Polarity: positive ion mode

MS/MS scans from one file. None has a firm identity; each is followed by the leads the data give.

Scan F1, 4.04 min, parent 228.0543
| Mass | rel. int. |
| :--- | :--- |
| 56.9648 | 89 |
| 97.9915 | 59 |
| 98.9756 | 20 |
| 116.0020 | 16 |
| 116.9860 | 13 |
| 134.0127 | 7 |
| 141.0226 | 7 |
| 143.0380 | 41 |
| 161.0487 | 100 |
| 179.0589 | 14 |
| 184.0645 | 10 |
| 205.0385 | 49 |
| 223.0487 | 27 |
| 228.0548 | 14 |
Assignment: Probably not a sample metabolite as such: calcium adduct ion, CaC8H14NO4+. (p = 0.53)

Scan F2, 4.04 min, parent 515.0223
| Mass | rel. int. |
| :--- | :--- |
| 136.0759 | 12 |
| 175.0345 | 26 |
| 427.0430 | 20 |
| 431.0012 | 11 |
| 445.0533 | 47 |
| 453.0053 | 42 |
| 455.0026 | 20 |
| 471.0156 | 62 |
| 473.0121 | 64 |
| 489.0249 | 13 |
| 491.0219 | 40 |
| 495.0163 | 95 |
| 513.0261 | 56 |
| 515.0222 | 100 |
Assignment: Mass differences fit HF to 495.0163, C2H2O to 473.0121, C2H4O2 to 455.0026. By mass alone: 136.0759 C8H10NO+. No formula scored well. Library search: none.

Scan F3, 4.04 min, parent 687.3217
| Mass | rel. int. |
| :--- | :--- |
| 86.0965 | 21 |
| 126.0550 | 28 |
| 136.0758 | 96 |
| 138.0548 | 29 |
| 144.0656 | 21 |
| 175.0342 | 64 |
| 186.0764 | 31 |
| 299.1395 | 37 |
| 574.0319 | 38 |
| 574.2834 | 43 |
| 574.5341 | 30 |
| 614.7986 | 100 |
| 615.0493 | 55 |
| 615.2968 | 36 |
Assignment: By mass alone: 144.0656 C6H10NO3+, 138.0548 C7H8NO2+, 136.0758 C8H10NO+, 126.0550 C6H8NO2+, 86.0965 C5H12N+. No formula scored well. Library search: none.
